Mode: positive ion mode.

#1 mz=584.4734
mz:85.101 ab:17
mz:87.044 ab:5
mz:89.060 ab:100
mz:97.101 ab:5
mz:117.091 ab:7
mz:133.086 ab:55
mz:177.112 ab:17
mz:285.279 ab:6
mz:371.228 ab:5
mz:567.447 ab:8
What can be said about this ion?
Tentatively CCCCCCCCCCCCCCOCCOCCOCCOCCOCCOCCOCCOCCO or a related isomer (C30H62O9, [M+NH4]+). Likely class: Organooxygen compounds. Estimated probability 0.65. tR 11.3 min.
Peaks: 85.101: C6H13+; 87.044: C4H7O2+; 89.060: C4H9O2+; 97.101: C7H13+; 117.091: C6H13O2+; 133.086: C6H13O3+; 177.112: C8H17O4+; 285.279: C18H37O2+; 371.228: C16H35O9+; 567.447: C30H63O9+ (NH3 lost)
Candidates for C30H62O9 [M+NH4]+, with the chance of each: CCCCCCCCCCCCCCOCCOCCOCCOCCOCCOCCOCCOCCO: 0.65; not listed: 0.35

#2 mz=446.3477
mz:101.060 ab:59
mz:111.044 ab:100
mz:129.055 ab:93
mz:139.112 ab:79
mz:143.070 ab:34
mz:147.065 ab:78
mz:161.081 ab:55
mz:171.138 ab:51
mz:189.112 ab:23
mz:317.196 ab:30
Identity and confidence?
Tentatively 6-(2-hexadecanoyloxyethoxy)-6-oxohexanoic acid, CCCCCCCCCCCCCCCC(=O)OCCOC(=O)CCCCC(=O)O or a related isomer (C24H44O6, [M+NH4]+). Likely class: Fatty Acyls. Estimated probability 0.51. tR 11.3 min.
Peaks: 101.060: C5H9O2+; 111.044: C6H7O2+; 129.055: C6H9O3+; 139.112: C9H15O+; 143.070: C7H11O3+; 147.065: C6H11O4+; 161.081: C7H13O4+; 171.138: C10H19O2+; 189.112: C9H17O4+; 317.196: C16H29O6+

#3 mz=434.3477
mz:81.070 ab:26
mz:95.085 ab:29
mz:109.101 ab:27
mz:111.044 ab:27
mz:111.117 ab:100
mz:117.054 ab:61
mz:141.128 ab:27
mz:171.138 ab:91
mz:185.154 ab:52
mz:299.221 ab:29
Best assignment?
Best ion formula, uncertain: C23H48NO6+. Estimated probability 0.60. tR 11.3 min.
Peaks: 81.070: C6H9+; 95.085: C7H11+; 109.101: C8H13+; 111.044: C6H7O2+; 111.117: C8H15+; 117.054: C5H9O3+; 141.128: C9H17O+; 171.138: C10H19O2+; 185.154: C11H21O2+

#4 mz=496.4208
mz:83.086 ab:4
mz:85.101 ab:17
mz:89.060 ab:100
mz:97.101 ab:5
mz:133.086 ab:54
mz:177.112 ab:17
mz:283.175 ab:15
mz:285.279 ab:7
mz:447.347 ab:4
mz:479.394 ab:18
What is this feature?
Tentatively 3,6,9,12,15,18-Hexaoxadotriacontan-1-ol, CCCCCCCCCCCCCCOCCOCCOCCOCCOCCOCCO or a related isomer (C26H54O7, [M+NH4]+). Likely class: Organooxygen compounds. Estimated probability 0.59. tR 11.3 min.
Peaks: 85.101: C6H13+; 97.101: C7H13+; 283.175: C12H27O7+; 479.394: C26H55O7+ (NH3 lost)
Candidates for C26H54O7 [M+NH4]+, with the chance of each: 3,6,9,12,15,18-Hexaoxadotriacontan-1-ol, CCCCCCCCCCCCCCOCCOCCOCCOCCOCCOCCO: 0.59; not listed: 0.41

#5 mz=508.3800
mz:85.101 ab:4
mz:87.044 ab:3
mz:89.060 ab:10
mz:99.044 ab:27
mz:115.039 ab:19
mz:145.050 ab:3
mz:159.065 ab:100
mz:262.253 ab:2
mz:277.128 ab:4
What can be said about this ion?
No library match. Formula: undetermined. Low-mass fragments fit 159.065 C7H11O4+, 115.039 C5H7O3+, 99.044 C5H7O2+, 89.060 C4H9O2+. tR 11.3 min.

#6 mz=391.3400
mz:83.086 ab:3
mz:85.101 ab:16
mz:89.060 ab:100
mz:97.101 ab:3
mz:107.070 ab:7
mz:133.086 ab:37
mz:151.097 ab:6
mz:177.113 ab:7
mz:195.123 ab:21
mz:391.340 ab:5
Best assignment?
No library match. Formula: undetermined. Low-mass fragments fit 151.097 C6H15O4+, 133.086 C6H13O3+, 107.070 C4H11O3+, 89.060 C4H9O2+, 85.101 C6H13+. Possible markers: 133.086 (polyethylene glycol unit), 89.060 (polyethylene glycol unit). tR 11.3 min.

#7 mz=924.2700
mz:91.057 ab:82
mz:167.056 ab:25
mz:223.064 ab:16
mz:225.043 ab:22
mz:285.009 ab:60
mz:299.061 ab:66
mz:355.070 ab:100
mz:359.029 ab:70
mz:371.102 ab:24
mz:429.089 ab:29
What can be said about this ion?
Reads as siloxane background ion. Estimated probability 0.95. tR 11.4 min.

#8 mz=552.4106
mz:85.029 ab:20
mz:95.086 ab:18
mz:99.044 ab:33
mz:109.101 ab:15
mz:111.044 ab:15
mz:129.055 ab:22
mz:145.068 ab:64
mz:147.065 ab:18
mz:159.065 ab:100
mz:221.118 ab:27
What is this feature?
Likely formula C28H54O9 ([M+NH4]+, ion C28H58NO9+). This scan alone may not settle the call. Estimated probability 0.83. tR 11.4 min.
Peaks: 85.029: C4H5O2+; 95.086: C7H11+; 99.044: C5H7O2+; 109.101: C8H13+; 111.044: C6H7O2+; 129.055: C6H9O3+; 147.065: C6H11O4+; 159.065: C7H11O4+; 221.118: C13H17O3+
Candidates for C28H54O9 [M+NH4]+, with the chance of each: CCCCCCCCCCCCCOCCOCCOCCOCCOCCOC(=O)CCC(=O)OC (in silico): 0.12; not listed: 0.88

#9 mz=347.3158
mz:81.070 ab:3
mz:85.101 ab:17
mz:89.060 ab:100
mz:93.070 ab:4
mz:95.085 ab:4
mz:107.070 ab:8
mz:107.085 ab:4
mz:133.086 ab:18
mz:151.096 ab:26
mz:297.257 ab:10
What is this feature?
Likely 2-[2-(2-tetradecoxyethoxy)ethoxy]ethanol, CCCCCCCCCCCCCCOCCOCCOCCO or a close isomer (C20H42O4, [M+H]+). Likely class: Organooxygen compounds. Estimated probability 0.71. tR 11.4 min.
Peaks: 85.101: C6H13+; 107.070: C4H11O3+; 151.096: C6H15O4+
Candidates for C20H42O4 [M+H]+, with the chance of each: 2-[2-(2-tetradecoxyethoxy)ethoxy]ethanol, CCCCCCCCCCCCCCOCCOCCOCCO: 0.71; not listed: 0.29

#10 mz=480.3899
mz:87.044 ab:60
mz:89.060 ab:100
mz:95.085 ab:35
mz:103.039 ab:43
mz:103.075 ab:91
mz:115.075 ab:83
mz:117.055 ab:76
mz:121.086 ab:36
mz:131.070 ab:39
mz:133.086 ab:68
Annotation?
Likely formula C25H50O7 ([M+NH4]+, ion C25H54NO7+). This scan alone may not settle the call. Estimated probability 0.92. tR 11.4 min.
Peaks: 87.044: C4H7O2+; 95.085: C7H11+; 103.039: C4H7O3+; 103.075: C5H11O2+; 115.075: C6H11O2+; 117.055: C5H9O3+; 121.086: C5H13O3+; 131.070: C6H11O3+
Candidates for C25H50O7 [M+NH4]+, with the chance of each: CCCCCCCCCCCCCCOCCOCCOCCOCCOCC(=O)OC (in silico): 0.20; not listed: 0.80

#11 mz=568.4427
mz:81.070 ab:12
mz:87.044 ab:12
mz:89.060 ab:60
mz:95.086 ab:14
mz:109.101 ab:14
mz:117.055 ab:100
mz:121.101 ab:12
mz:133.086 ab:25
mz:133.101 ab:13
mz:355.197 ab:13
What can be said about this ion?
Likely formula C29H58O9 ([M+NH4]+, ion C29H62NO9+). Likely class: Carboxylic acids and derivatives. Estimated probability 0.89. tR 11.4 min.
Peaks: 81.070: C6H9+; 87.044: C4H7O2+; 89.060: C4H9O2+; 95.086: C7H11+; 109.101: C8H13+; 117.055: C5H9O3+; 121.101: C9H13+; 133.086: C6H13O3+; 133.101: C10H13+; 355.197: C15H31O9+
Candidates for C29H58O9 [M+NH4]+, with the chance of each: CCCCCCCCCCCCCCOCCOCCOCCOCCOCCOCCOCC(=O)OC (in silico): 0.21; not listed: 0.79

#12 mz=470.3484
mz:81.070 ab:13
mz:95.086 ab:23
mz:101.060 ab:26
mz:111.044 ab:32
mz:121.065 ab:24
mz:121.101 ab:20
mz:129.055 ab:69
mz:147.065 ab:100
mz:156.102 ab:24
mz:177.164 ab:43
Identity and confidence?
Best ion formula, uncertain: C26H48NO6+. Estimated probability 0.58. tR 11.4 min.
Peaks: 81.070: C6H9+; 95.086: C7H11+; 101.060: C5H9O2+; 111.044: C6H7O2+; 121.065: C8H9O+; 121.101: C9H13+; 129.055: C6H9O3+; 147.065: C6H11O4+; 156.102: C8H14NO2+; 177.164: C13H21+

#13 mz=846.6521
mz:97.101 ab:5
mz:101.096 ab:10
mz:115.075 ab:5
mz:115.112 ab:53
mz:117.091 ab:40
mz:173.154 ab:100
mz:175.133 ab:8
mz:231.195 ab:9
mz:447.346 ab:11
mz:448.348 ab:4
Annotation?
Likely formula C43H88O14 ([M+NH4]+, ion C43H92NO14+). Likely class: Organooxygen compounds. Estimated probability 0.84. tR 11.4 min.
Peaks: 97.101: C7H13+; 101.096: C6H13O+; 115.075: C6H11O2+; 115.112: C7H15O+; 117.091: C6H13O2+; 173.154: C10H21O2+; 175.133: C9H19O3+; 231.195: C13H27O3+; 447.346: C28H47O4+
Candidates for C43H88O14 [M+NH4]+, with the chance of each: CCCCOCC(C)OCC(C)OCC(C)OCC(C)OCC(C)OCC(C)OCC(C)OCC(C)OCC(C)OCC(C)OCC(C)OCC(C)OCC(C)O (in silico): 0.17; CCCCOC(C)COC(C)COC(C)COC(C)COC(C)COC(C)COC(C)COC(C)COC(C)COC(C)COC(C)COC(C)COC(C)CO: 0.09; not listed: 0.74

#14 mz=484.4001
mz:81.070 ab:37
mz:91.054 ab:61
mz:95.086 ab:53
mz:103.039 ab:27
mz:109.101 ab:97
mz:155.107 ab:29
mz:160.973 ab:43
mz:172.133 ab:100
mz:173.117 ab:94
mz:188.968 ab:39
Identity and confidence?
Best ion formula, uncertain: C28H54NO5+. Estimated probability 0.90. tR 11.5 min.
Peaks: 81.070: C6H9+; 91.054: C7H7+; 95.086: C7H11+; 103.039: C4H7O3+; 109.101: C8H13+; 155.107: C9H15O2+; 172.133: C9H18NO2+; 173.117: C9H17O3+

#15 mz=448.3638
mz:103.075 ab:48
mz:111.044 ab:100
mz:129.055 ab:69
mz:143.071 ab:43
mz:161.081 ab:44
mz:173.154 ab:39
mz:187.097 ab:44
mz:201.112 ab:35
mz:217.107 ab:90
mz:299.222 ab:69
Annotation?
Best ion formula, uncertain: C24H50NO6+. Estimated probability 0.54. tR 11.5 min.
Peaks: 103.075: C5H11O2+; 111.044: C6H7O2+; 129.055: C6H9O3+; 143.071: C7H11O3+; 161.081: C7H13O4+; 173.154: C10H21O2+; 187.097: C9H15O4+; 201.112: C10H17O4+; 217.107: C10H17O5+

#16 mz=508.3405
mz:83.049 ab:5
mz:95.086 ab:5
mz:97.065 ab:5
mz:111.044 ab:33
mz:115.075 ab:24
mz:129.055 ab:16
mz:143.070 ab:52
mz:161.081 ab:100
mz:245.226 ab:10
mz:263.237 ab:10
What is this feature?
Best ion formula, uncertain: C27H51KNO5+. Another ion of the same compound would help confirm this. Estimated probability 0.68. tR 11.5 min.
Peaks: 83.049: C5H7O+; 95.086: C7H11+; 97.065: C6H9O+; 111.044: C6H7O2+; 115.075: C6H11O2+; 129.055: C6H9O3+; 143.070: C7H11O3+; 161.081: C7H13O4+; 245.226: C18H29+; 263.237: C18H31O+

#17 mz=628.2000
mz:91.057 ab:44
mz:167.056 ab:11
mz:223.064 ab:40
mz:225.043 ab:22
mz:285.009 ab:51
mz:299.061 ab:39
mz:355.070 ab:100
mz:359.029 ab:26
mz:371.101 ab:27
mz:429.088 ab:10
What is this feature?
Reads as siloxane background ion. Estimated probability 0.95. tR 11.5 min.

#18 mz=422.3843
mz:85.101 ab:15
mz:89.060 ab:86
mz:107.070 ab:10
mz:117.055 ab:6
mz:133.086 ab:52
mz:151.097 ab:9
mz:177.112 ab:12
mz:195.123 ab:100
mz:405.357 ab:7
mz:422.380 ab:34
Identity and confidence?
Tentatively 2-[2-[2-(2-pentadecoxyethoxy)ethoxy]ethoxy]ethanol, CCCCCCCCCCCCCCCOCCOCCOCCOCCO or a related isomer (C23H48O5, [M+NH4]+). Likely class: Organooxygen compounds. Estimated probability 0.51. tR 11.5 min.
Peaks: 85.101: C6H13+; 107.070: C4H11O3+; 117.055: C5H9O3+; 151.097: C6H15O4+; 195.123: C8H19O5+; 405.357: C23H49O5+ (NH3 lost); 422.380: precursor
Candidates for C23H48O5 [M+NH4]+, with the chance of each: 2-[2-[2-(2-pentadecoxyethoxy)ethoxy]ethoxy]ethanol, CCCCCCCCCCCCCCCOCCOCCOCCOCCO: 0.51; not listed: 0.49

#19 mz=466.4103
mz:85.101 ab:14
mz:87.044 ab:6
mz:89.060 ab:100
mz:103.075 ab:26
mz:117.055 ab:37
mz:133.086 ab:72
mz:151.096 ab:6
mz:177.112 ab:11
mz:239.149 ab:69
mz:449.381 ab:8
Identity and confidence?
Tentatively CCCCCCCCCCCCCCCOCCOCCOCCOCCOCCO or a related isomer (C25H52O6, [M+NH4]+). Likely class: Organooxygen compounds. Estimated probability 0.50. tR 11.5 min.
Peaks: 85.101: C6H13+; 87.044: C4H7O2+; 103.075: C5H11O2+; 117.055: C5H9O3+; 151.096: C6H15O4+; 239.149: C10H23O6+
Candidates for C25H52O6 [M+NH4]+, with the chance of each: CCCCCCCCCCCCCCCOCCOCCOCCOCCOCCO: 0.50; not listed: 0.50

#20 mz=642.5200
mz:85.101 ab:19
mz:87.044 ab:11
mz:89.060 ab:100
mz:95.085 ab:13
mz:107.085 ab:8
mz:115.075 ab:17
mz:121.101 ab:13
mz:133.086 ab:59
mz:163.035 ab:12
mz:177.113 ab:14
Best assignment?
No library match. Formula: undetermined. Low-mass fragments fit 133.086 C6H13O3+, 121.101 C9H13+, 115.075 C6H11O2+, 107.085 C8H11+, 95.085 C7H11+, 89.060 C4H9O2+, 87.044 C4H7O2+, 85.101 C6H13+. Possible markers: 133.086 (polyethylene glycol unit), 89.060 (polyethylene glycol unit). tR 11.5 min.

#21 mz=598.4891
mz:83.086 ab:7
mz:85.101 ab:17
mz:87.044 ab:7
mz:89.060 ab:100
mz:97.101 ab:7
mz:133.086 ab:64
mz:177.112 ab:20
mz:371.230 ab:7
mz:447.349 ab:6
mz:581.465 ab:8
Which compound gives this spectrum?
Tentatively CCCCCCCCCCCCCCCOCCOCCOCCOCCOCCOCCOCCOCCO or a related isomer (C31H64O9, [M+NH4]+). Estimated probability 0.68. tR 11.5 min.
Peaks: 83.086: C6H11+; 85.101: C6H13+; 87.044: C4H7O2+; 97.101: C7H13+
Candidates for C31H64O9 [M+NH4]+, with the chance of each: CCCCCCCCCCCCCCCOCCOCCOCCOCCOCCOCCOCCOCCO: 0.68; not listed: 0.32

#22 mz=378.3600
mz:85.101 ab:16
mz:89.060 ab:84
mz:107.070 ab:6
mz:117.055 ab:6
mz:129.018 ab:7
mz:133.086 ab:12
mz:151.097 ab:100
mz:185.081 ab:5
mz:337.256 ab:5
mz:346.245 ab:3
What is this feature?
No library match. Formula: undetermined. Low-mass fragments fit 151.097 C6H15O4+, 133.086 C6H13O3+, 129.018 C5H5O4+, 117.055 C5H9O3+, 107.070 C4H11O3+, 89.060 C4H9O2+, 85.101 C6H13+. Possible markers: 89.060 (polyethylene glycol unit). tR 11.6 min.

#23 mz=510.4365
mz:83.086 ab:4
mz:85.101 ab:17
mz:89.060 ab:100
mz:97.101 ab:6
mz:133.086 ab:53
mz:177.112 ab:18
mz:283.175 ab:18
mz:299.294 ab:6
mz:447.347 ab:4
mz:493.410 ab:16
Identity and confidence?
Tentatively CCCCCCCCCCCCCCCOCCOCCOCCOCCOCCOCCO or a related isomer (C27H56O7, [M+NH4]+). Likely class: Organooxygen compounds. Estimated probability 0.50. tR 11.6 min.
Peaks: 83.086: C6H11+; 85.101: C6H13+; 97.101: C7H13+; 283.175: C12H27O7+; 493.410: C27H57O7+ (NH3 lost)
Candidates for C27H56O7 [M+NH4]+, with the chance of each: CCCCCCCCCCCCCCCOCCOCCOCCOCCOCCOCCO: 0.50; not listed: 0.50

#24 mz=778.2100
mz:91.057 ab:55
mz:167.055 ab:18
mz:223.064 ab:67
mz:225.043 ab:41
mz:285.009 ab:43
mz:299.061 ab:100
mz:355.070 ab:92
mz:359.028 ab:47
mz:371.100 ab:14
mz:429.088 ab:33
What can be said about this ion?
Reads as siloxane background ion. Estimated probability 0.95. tR 11.6 min.

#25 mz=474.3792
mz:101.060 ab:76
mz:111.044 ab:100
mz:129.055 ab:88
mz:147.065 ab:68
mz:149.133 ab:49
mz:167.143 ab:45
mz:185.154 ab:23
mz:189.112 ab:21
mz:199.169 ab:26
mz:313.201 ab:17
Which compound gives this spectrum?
Tentatively 6-(2-octadecanoyloxyethoxy)-6-oxohexanoic acid, CCCCCCCCCCCCCCCCCC(=O)OCCOC(=O)CCCCC(=O)O or a related isomer (C26H48O6, [M+NH4]+). Estimated probability 0.50. tR 11.6 min.
Peaks: 101.060: C5H9O2+; 111.044: C6H7O2+; 129.055: C6H9O3+; 147.065: C6H11O4+; 149.133: C11H17+; 167.143: C11H19O+; 185.154: C11H21O2+; 189.112: C9H17O4+; 199.169: C12H23O2+

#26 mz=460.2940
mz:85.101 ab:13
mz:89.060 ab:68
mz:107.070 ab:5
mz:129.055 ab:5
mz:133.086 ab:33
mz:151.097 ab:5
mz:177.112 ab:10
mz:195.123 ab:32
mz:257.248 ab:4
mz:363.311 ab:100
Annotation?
Likely CCCCCCCCCCCCOCCOCCOCCOCCOS(=O)(=O)O or a close isomer (C20H42O8S, [M+NH4]+). Likely class: Organic sulfuric acids and derivatives. Estimated probability 0.75. tR 11.6 min.
Peaks: 85.101: C6H13+; 89.060: C4H9O2+; 107.070: C4H11O3+; 129.055: C6H9O3+; 133.086: C6H13O3+; 151.097: C6H15O4+; 177.112: C8H17O4+; 195.123: C8H19O5+; 363.311: C20H43O5+ (H3NO3S lost)
Candidates for C20H42O8S [M+NH4]+, with the chance of each: CCCCCCCCCCCCOCCOCCOCCOCCOS(=O)(=O)O: 0.75; not listed: 0.25

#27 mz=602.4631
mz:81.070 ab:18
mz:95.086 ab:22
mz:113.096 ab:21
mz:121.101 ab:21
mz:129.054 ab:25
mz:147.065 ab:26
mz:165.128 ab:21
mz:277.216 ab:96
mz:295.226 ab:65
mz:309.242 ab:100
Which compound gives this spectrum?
Best ion formula, uncertain: C33H64NO8+. Estimated probability 0.75. tR 11.6 min.
Peaks: 81.070: C6H9+; 95.086: C7H11+; 113.096: C7H13O+; 121.101: C9H13+; 129.054: C6H9O3+; 147.065: C6H11O4+; 165.128: C11H17O+; 277.216: C18H29O2+; 295.226: C18H31O3+; 309.242: C19H33O3+

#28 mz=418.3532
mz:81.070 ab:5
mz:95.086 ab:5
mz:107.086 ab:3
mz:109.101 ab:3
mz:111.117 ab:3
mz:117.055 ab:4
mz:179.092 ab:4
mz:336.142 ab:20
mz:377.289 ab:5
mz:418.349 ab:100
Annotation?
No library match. Formula: undetermined. Low-mass fragments fit 117.055 C5H9O3+, 111.117 C8H15+, 109.101 C8H13+, 107.086 C8H11+, 95.086 C7H11+, 81.070 C6H9+. tR 11.6 min.

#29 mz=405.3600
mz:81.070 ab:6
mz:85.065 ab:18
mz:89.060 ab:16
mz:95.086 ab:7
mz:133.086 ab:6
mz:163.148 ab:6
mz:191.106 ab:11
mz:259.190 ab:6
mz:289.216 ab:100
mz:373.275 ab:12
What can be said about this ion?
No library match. Formula: undetermined. Low-mass fragments fit 163.148 C12H19+, 133.086 C6H13O3+, 95.086 C7H11+, 89.060 C4H9O2+, 85.065 C5H9O+, 81.070 C6H9+. Possible markers: 89.060 (polyethylene glycol unit). tR 11.6 min.

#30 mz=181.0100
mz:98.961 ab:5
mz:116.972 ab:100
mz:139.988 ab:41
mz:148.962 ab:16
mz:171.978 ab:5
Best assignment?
Reads as inorganic or metal-containing ion. Estimated probability 0.80. tR 11.6 min.

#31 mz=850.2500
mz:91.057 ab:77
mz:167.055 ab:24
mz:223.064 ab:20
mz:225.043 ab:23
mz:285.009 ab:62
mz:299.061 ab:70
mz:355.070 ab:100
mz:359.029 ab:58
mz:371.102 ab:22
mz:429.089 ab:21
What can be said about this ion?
Reads as siloxane background ion. Estimated probability 0.95. tR 11.6 min.

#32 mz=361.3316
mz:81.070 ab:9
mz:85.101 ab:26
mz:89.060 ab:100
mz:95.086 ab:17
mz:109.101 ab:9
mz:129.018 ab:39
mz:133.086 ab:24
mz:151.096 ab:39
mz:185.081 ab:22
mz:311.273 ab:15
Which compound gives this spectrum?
Tentatively 2-[2-(2-pentadecoxyethoxy)ethoxy]ethanol, CCCCCCCCCCCCCCCOCCOCCOCCO or a related isomer (C21H44O4, [M+H]+). Likely class: Organooxygen compounds. Estimated probability 0.52. tR 11.6 min.
Peaks: 81.070: C6H9+; 85.101: C6H13+; 95.086: C7H11+; 109.101: C8H13+; 151.096: C6H15O4+
Candidates for C21H44O4 [M+H]+, with the chance of each: 2-[2-(2-pentadecoxyethoxy)ethoxy]ethanol, CCCCCCCCCCCCCCCOCCOCCOCCO: 0.43; not listed: 0.57

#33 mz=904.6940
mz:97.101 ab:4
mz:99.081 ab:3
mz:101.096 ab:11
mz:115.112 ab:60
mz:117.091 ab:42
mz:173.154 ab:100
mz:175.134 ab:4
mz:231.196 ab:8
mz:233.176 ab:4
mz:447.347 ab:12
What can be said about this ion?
Best ion formula, uncertain: C46H98NO15+. Likely class: Organooxygen compounds. Estimated probability 0.66. tR 11.6 min.
Peaks: 97.101: C7H13+; 101.096: C6H13O+; 115.112: C7H15O+; 117.091: C6H13O2+; 173.154: C10H21O2+; 231.196: C13H27O3+; 447.347: C28H47O4+
Candidates for C46H94O15 [M+NH4]+, with the chance of each: CCCCOCC(C)OCC(C)OCC(C)OCC(C)OCC(C)OCC(C)OCC(C)OCC(C)OCC(C)OCC(C)OCC(C)OCC(C)OCC(C)OCC(C)O: 0.43; CCCCOC(C)COC(C)COC(C)COC(C)COC(C)COC(C)COC(C)COC(C)COC(C)COC(C)COC(C)COC(C)COC(C)COC(C)CO: 0.09; not listed: 0.48

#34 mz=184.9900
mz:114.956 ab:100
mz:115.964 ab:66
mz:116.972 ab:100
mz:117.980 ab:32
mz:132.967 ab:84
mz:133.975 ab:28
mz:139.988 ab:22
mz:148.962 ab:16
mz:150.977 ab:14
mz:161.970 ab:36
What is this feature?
Reads as inorganic or metal-containing ion. Estimated probability 0.80. tR 11.7 min.

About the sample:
Source given for the study: environmental samples
Instrument: Q Exactive
Preparation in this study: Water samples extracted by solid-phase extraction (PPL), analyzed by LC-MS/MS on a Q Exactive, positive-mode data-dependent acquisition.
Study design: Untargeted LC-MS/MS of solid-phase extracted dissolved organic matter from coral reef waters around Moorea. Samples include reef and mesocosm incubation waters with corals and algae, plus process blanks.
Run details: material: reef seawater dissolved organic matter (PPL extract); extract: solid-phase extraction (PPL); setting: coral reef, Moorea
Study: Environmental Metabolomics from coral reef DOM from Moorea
